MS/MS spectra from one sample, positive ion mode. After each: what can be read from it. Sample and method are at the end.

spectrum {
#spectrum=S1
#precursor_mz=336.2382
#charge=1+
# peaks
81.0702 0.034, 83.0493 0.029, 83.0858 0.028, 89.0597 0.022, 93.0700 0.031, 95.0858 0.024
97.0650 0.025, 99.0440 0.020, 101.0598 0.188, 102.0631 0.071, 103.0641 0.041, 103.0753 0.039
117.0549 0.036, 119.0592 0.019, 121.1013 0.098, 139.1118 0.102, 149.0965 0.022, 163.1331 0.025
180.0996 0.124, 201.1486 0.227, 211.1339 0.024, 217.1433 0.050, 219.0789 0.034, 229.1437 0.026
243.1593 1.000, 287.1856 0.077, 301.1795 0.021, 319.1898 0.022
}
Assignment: Tentatively bis(2-methoxyethyl) decanedioate, COCCOC(=O)CCCCCCCCC(=O)OCCOC or a related isomer (C16H30O6, [M+NH4]+). Estimated probability 0.51. Retention time: 582 s.
Fragment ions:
  287.1856 C15H27O5+ loss of CH7NO
  243.1593 C13H23O4+ loss of C3H11NO2
  217.1433 C11H21O4+ loss of C5H13NO2
  201.1486 C11H21O3+ loss of C5H13NO3
  139.1118 C9H15O+ loss of C7H19NO5
  121.1013 C9H13+
  101.0598 C5H9O2+
Chance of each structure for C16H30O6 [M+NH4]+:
  0.35 bis(2-methoxyethyl) decanedioate, COCCOC(=O)CCCCCCCCC(=O)OCCOC
  0.65 other

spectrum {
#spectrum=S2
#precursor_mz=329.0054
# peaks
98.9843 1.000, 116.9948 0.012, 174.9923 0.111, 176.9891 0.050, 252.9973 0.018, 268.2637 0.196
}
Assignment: Best ion formula, uncertain: C9H19Cl3O4P+. The selected precursor is its M+2 isotope peak. Estimated probability 0.68. Retention time: 573 s.

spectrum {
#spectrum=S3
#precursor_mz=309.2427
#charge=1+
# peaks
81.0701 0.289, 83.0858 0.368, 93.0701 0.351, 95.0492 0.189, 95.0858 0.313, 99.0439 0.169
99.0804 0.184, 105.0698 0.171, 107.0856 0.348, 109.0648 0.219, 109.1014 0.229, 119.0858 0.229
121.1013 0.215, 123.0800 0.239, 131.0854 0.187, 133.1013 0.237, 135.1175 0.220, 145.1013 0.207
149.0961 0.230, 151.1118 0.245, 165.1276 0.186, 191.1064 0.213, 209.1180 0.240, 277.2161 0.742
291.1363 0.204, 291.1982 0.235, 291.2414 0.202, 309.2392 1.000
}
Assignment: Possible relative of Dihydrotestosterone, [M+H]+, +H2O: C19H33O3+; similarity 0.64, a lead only. Ranked ion formulas (unconfirmed): C19H33O3+, score 0.77. Under C19H33O3+: fragments: 277.2161 C18H29O2+, 209.1180 C12H17O3+, 165.1276 C11H17O+, 151.1118 C10H15O+, 149.0961 C10H13O+, 145.1013 C11H13+, 135.1175 C10H15+, 133.1013 C10H13+, 131.0854 C10H11+, 123.0800 C8H11O+, 121.1013 C9H13+, 119.0858 C9H11+, 109.1014 C8H13+, 109.0648 C7H9O+, 107.0856 C8H11+, 105.0698 C8H9+, 99.0804 C6H11O+, 99.0439 C5H7O2+, 95.0858 C7H11+, 95.0492 C6H7O+, 93.0701 C7H9+, 83.0858 C6H11+, 81.0701 C6H9+. Losses from the precursor: CH4O to 277.2161. Retention time: 580 s.

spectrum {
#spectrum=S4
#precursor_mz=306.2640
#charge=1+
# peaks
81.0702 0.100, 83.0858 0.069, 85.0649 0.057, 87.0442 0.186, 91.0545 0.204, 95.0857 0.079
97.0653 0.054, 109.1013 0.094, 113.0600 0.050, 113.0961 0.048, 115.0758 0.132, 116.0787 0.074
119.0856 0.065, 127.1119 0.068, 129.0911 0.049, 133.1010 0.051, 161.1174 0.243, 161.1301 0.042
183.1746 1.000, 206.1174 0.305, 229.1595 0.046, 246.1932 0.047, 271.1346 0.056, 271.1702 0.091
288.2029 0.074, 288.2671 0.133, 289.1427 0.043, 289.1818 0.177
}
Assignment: Best ion formula, uncertain: C16H36NO4+. Another ion of the same compound would help confirm this. Much of the strong signal is not assigned to this ion. Retention time: 582 s.

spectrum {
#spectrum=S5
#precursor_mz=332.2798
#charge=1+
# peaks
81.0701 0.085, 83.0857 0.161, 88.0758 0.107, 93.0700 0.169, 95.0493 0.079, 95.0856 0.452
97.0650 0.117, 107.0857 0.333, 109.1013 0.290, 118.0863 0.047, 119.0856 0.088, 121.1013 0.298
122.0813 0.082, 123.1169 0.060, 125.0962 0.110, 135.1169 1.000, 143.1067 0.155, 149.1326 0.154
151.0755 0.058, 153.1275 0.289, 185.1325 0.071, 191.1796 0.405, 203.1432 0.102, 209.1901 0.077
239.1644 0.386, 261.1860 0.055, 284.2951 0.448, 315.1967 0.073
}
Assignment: C18H38NO4+; most likely C18H34O4 as [M+NH4]+. No structure assigned. Estimated probability 0.85. Retention time: 586 s.
Fragment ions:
  153.1275 C10H17O+ loss of C8H21NO3
  151.0755 C9H11O2+ loss of C9H27NO2
  149.1326 C11H17+ loss of C7H21NO4
  143.1067 C8H15O2+ loss of C10H23NO2
  135.1169 C10H15+ loss of C8H23NO4
  125.0962 C8H13O+
  123.1169 C9H15+
  121.1013 C9H13+
  119.0856 C9H11+
  109.1013 C8H13+
  107.0857 C8H11+
  97.0650 C6H9O+
  95.0856 C7H11+
  95.0493 C6H7O+
  93.0700 C7H9+
  83.0857 C6H11+
  81.0701 C6H9+

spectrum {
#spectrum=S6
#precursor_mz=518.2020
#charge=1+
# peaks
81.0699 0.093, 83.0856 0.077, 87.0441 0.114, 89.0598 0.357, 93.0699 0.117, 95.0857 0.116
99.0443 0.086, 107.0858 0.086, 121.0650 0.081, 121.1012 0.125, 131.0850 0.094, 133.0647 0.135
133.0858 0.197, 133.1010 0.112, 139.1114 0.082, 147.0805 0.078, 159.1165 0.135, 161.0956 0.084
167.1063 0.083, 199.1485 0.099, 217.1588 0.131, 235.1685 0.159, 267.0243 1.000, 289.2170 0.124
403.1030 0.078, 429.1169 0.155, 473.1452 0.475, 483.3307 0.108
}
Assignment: Losses from the precursor: C2H7N to 473.1452. Fragments with one fitting formula: 159.1165 C12H15+, 133.1010 C10H13+, 133.0858 C6H13O3+, 121.1012 C9H13+, 121.0650 C8H9O+, 107.0858 C8H11+, 99.0443 C5H7O2+, 95.0857 C7H11+, 93.0699 C7H9+, 89.0598 C4H9O2+, 87.0441 C4H7O2+, 83.0856 C6H11+, 81.0699 C6H9+. Retention time: 576 s.

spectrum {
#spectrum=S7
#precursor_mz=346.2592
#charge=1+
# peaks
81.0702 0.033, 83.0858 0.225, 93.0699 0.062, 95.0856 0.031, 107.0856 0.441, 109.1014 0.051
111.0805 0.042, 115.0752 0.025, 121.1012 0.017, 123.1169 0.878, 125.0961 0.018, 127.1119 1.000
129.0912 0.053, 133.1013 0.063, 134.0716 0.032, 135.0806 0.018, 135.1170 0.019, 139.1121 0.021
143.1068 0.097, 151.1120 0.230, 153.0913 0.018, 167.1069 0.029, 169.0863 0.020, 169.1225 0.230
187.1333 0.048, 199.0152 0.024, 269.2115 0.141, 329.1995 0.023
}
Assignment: C18H36NO5+; most likely C18H32O5 as [M+NH4]+. No structure assigned. Estimated probability 0.72. Retention time: 587 s.
Fragment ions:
  269.2115 C16H29O3+ loss of C2H7NO2
  187.1333 C10H19O3+ loss of C8H17NO2
  169.1225 C10H17O2+ loss of C8H19NO3
  151.1120 C10H15O+ loss of C8H21NO4
  143.1068 C8H15O2+
  133.1013 C10H13+
  129.0912 C7H13O2+
  127.1119 C8H15O+
  123.1169 C9H15+
  111.0805 C7H11O+
  109.1014 C8H13+
  107.0856 C8H11+
  93.0699 C7H9+
  83.0858 C6H11+

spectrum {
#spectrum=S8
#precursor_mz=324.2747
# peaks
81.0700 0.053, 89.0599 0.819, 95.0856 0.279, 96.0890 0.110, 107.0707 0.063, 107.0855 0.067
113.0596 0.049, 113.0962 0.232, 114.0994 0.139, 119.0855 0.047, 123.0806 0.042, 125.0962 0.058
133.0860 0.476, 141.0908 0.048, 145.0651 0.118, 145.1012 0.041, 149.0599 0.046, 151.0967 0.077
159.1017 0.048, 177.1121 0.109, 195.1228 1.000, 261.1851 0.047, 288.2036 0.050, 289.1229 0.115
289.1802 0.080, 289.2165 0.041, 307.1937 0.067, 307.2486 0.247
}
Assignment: Losses from the precursor: NH3 to 307.2486. Fragments with one fitting formula: 151.0967 C6H15O4+, 113.0962 C7H13O+, 107.0855 C8H11+, 107.0707 C4H11O3+, 95.0856 C7H11+, 89.0599 C4H9O2+, 81.0700 C6H9+. Retention time: 579 s.

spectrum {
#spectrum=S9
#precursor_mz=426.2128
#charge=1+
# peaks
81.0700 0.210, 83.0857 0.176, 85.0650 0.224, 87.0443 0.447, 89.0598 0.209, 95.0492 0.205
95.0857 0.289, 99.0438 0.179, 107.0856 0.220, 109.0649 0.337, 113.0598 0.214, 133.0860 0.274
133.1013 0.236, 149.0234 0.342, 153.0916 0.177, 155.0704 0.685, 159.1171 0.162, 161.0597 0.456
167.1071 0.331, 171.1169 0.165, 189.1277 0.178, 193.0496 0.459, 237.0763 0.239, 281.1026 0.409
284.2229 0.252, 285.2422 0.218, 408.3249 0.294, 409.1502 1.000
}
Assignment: C21H32NO8+; most likely C21H28O8 as [M+NH4]+. No structure assigned. Estimated probability 0.80. Retention time: 575 s.
Fragment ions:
  281.1026 C14H17O6+ loss of C7H15NO2
  237.0763 C12H13O5+ loss of C9H19NO3
  193.0496 C10H9O4+
  189.1277 C13H17O+
  171.1169 C13H15+
  167.1071 C10H15O2+
  161.0597 C10H9O2+
  159.1171 C12H15+
  155.0704 C8H11O3+
  153.0916 C9H13O2+
  149.0234 C8H5O3+
  133.1013 C10H13+
  133.0860 C6H13O3+
  113.0598 C6H9O2+
  109.0649 C7H9O+
  107.0856 C8H11+
  99.0438 C5H7O2+
  95.0857 C7H11+
  95.0492 C6H7O+
  89.0598 C4H9O2+
  87.0443 C4H7O2+
  85.0650 C5H9O+
  83.0857 C6H11+
  81.0700 C6H9+

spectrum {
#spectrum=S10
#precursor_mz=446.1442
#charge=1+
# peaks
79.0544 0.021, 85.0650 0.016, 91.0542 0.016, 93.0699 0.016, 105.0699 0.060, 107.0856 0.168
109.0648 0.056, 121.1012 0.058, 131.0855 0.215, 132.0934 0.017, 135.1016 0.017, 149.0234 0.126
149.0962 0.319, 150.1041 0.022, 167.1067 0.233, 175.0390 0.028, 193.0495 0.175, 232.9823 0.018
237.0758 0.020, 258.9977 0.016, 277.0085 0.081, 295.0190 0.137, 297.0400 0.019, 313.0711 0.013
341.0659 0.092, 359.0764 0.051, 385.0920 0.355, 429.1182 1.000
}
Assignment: Best ion formula, uncertain: C22H24NO9+. Estimated probability 0.55. Retention time: 583 s.
Fragment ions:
  429.1182 C22H21O9+ loss of NH3
  385.0920 C20H17O8+ loss of C2H7NO
  359.0764 C18H15O8+ loss of C4H9NO
  341.0659 C18H13O7+ loss of C4H11NO2
  193.0495 C10H9O4+
  167.1067 C10H15O2+
  149.0962 C10H13O+
  149.0234 C8H5O3+
  131.0855 C10H11+
  121.1012 C9H13+
  109.0648 C7H9O+
  107.0856 C8H11+
  105.0699 C8H9+
Chance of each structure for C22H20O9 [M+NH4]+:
  0.21 O=C1OCCOCCOC(=O)c2ccc(cc2)C(=O)OCCOC(=O)c2ccc1cc2
  0.08 O=C1OCCOCCOC(=O)c2cccc(c2)C(=O)OCCOC(=O)c2cccc1c2
  0.03 O=C1OCCOCCOC(=O)c2ccccc2C(=O)OCCOC(=O)c2ccccc21
  0.68 other

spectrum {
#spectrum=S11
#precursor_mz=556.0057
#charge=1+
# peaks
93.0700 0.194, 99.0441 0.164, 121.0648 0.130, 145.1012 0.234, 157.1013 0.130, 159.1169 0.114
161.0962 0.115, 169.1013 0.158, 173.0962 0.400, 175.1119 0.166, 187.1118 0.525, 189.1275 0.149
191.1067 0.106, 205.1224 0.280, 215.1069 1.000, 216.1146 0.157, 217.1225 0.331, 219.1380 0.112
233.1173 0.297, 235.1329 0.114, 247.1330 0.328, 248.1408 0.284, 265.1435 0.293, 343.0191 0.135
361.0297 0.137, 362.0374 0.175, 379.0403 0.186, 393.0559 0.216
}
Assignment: Fragments with one fitting formula: 169.1013 C13H13+, 159.1169 C12H15+, 157.1013 C12H13+, 145.1012 C11H13+, 121.0648 C8H9O+, 99.0441 C5H7O2+, 93.0700 C7H9+. Retention time: 579 s.

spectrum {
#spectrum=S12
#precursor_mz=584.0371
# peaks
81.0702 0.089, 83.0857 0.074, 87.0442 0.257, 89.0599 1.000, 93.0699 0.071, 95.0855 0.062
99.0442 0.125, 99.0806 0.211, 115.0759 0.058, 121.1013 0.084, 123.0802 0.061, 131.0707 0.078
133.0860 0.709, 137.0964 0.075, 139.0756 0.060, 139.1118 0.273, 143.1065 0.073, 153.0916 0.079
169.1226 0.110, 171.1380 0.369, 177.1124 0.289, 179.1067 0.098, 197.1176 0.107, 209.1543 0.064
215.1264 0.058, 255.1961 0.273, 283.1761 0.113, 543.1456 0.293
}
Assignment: Fragments with one fitting formula: 171.1380 C10H19O2+, 169.1226 C10H17O2+, 153.0916 C9H13O2+, 143.1065 C8H15O2+, 139.1118 C9H15O+, 139.0756 C8H11O2+, 137.0964 C9H13O+, 133.0860 C6H13O3+, 131.0707 C6H11O3+, 123.0802 C8H11O+, 121.1013 C9H13+, 115.0759 C6H11O2+, 99.0806 C6H11O+, 99.0442 C5H7O2+, 95.0855 C7H11+, 93.0699 C7H9+, 89.0599 C4H9O2+, 87.0442 C4H7O2+, 83.0857 C6H11+, 81.0702 C6H9+. Retention time: 580 s.

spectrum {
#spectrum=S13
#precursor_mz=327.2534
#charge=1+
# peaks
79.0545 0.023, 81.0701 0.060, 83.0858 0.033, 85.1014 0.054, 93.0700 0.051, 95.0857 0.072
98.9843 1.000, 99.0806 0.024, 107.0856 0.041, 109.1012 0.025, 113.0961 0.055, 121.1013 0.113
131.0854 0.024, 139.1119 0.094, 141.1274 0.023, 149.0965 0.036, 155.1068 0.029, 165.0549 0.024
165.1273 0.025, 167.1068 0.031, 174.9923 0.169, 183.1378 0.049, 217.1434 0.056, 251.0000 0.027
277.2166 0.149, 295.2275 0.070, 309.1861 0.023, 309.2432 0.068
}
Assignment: C19H35O4+; most likely C19H34O4 as [M+H]+. No structure assigned. Much of the strong signal is not assigned to this ion. Retention time: 580 s.

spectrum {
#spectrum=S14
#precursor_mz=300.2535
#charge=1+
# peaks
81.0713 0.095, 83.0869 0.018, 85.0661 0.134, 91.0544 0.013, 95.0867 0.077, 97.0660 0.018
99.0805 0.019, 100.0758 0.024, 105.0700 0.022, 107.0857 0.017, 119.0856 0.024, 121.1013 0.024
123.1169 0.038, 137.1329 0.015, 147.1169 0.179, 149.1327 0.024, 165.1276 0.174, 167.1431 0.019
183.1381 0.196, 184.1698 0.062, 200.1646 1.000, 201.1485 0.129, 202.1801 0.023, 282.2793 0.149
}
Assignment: Best ion formula, uncertain: C17H34NO3+. Estimated probability 0.88. Retention time: 578 s.
Fragment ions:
  201.1485 C11H21O3+ loss of C6H13N
  200.1646 C11H22NO2+ loss of C6H12O
  184.1698 C11H22NO+ loss of C6H12O2
  183.1381 C11H19O2+ loss of C6H15NO
  165.1276 C11H17O+ loss of C6H17NO2
  147.1169 C11H15+ loss of C6H19NO3

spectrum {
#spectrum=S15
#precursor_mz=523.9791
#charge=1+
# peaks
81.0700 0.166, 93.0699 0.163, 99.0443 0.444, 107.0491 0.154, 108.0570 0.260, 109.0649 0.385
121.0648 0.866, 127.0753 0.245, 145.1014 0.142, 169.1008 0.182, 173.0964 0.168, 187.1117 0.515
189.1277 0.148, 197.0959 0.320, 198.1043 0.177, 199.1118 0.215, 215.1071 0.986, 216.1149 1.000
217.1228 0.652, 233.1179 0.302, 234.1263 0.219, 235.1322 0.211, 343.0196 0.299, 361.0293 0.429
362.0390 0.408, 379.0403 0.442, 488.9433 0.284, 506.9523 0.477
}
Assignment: Ranked ion formulas (unconfirmed): C16H19BrN3O8S2+, score 0.37. Losses from the precursor: NH3 to 506.9523. Fragments with one fitting formula: 145.1014 C11H13+, 127.0753 C7H11O2+, 121.0648 C8H9O+, 109.0649 C7H9O+, 107.0491 C7H7O+, 99.0443 C5H7O2+, 93.0699 C7H9+, 81.0700 C6H9+. Retention time: 578 s.

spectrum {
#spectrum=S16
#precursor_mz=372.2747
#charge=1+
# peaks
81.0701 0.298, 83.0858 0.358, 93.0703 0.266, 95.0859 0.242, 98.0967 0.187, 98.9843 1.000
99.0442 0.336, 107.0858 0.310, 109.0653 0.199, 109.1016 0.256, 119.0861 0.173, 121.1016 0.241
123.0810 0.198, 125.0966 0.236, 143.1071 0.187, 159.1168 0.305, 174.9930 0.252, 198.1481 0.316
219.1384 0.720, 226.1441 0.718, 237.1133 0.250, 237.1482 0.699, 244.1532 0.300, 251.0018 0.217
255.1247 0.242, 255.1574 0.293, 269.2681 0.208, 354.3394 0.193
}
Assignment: Best ion formula, uncertain: C20H38NO5+. Estimated probability 0.82. Retention time: 572 s.
Fragment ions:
  226.1441 C12H20NO3+ loss of C8H18O2
  159.1168 C12H15+
  143.1071 C8H15O2+
  125.0966 C8H13O+
  123.0810 C8H11O+
  121.1016 C9H13+
  119.0861 C9H11+
  109.1016 C8H13+
  109.0653 C7H9O+
  107.0858 C8H11+
  99.0442 C5H7O2+
  98.0967 C6H12N+
  95.0859 C7H11+
  93.0703 C7H9+
  83.0858 C6H11+
  81.0701 C6H9+

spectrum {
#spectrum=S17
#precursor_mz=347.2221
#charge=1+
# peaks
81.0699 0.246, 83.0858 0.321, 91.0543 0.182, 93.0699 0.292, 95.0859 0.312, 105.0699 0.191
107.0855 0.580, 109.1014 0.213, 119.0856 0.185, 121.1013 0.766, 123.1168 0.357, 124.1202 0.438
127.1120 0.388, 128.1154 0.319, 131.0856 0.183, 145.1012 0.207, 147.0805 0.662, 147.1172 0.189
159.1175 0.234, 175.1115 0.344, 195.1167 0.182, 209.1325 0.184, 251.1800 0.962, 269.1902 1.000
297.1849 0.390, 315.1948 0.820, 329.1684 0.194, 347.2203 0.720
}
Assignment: C21H31O4+; most likely C21H30O4 as [M+H]+. No structure assigned. Estimated probability 0.86. Retention time: 589 s.
Fragment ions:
  347.2203 C21H31O4+ precursor
  297.1849 C20H25O2+ loss of CH6O2
  269.1902 C19H25O+ loss of C2H6O3
  251.1800 C19H23+ loss of C2H8O4
  175.1115 C12H15O+ loss of C9H16O3
  159.1175 C12H15+ loss of C9H16O4
  147.1172 C11H15+
  147.0805 C10H11O+
  145.1012 C11H13+
  131.0856 C10H11+
  127.1120 C8H15O+
  123.1168 C9H15+
  121.1013 C9H13+
  119.0856 C9H11+
  109.1014 C8H13+
  107.0855 C8H11+
  105.0699 C8H9+
  95.0859 C7H11+
  93.0699 C7H9+
  91.0543 C7H7+
  83.0858 C6H11+
  81.0699 C6H9+

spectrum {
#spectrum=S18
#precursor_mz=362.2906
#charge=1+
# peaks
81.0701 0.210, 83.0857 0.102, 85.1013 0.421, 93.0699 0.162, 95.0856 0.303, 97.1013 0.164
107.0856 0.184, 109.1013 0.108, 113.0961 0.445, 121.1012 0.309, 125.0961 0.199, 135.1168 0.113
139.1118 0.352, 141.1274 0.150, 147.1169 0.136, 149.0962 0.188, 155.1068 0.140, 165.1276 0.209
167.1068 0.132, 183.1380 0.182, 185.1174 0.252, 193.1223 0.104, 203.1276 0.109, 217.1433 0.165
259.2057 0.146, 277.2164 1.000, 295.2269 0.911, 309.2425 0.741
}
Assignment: A weak lead: FA 18:1;O3 methyl ester, C19H36O5, [M+NH4]+. Estimated probability 0.56. Retention time: 581 s.
Fragment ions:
  309.2425 C19H33O3+ loss of 2 H2O + NH3
  295.2269 C18H31O3+ loss of CH9NO2
  277.2164 C18H29O2+ loss of CH11NO3
  259.2057 C18H27O+ loss of CH13NO4
  217.1433 C11H21O4+ loss of C8H19NO
  203.1276 C10H19O4+ loss of C9H21NO
  193.1223 C12H17O2+ loss of C7H23NO3
  185.1174 C10H17O3+ loss of C9H23NO2
  183.1380 C11H19O2+ loss of C8H21NO3
  167.1068 C10H15O2+ loss of C9H25NO3
  165.1276 C11H17O+ loss of C8H23NO4
  155.1068 C9H15O2+
  149.0962 C10H13O+
  147.1169 C11H15+
  141.1274 C9H17O+
  139.1118 C9H15O+
  135.1168 C10H15+
  125.0961 C8H13O+
  121.1012 C9H13+
  113.0961 C7H13O+
  109.1013 C8H13+
  107.0856 C8H11+
  97.1013 C7H13+
  95.0856 C7H11+
  93.0699 C7H9+
  85.1013 C6H13+
  83.0857 C6H11+
  81.0701 C6H9+

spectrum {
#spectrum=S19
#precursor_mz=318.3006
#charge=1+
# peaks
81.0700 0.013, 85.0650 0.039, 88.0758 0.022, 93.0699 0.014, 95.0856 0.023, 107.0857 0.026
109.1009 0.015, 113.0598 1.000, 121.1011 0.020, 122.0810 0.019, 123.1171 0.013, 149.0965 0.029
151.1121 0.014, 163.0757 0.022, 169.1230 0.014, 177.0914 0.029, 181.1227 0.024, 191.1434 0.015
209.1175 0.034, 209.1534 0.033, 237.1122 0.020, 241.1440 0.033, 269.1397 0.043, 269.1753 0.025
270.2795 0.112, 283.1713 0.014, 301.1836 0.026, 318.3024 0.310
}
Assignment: Best ion formula, uncertain: C18H40NO3+. Estimated probability 0.85. Retention time: 574 s.
Fragment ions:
  318.3024 C18H40NO3+ precursor
  270.2795 C17H36NO+ loss of CH4O2
  113.0598 C6H9O2+

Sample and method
Source given for the study: environmental samples
Acquired on: Q Exactive
Setting: coral reef
Material: reef water dissolved organic matter
Study: Moorea2021 Diel PearlJam Recharge
Repository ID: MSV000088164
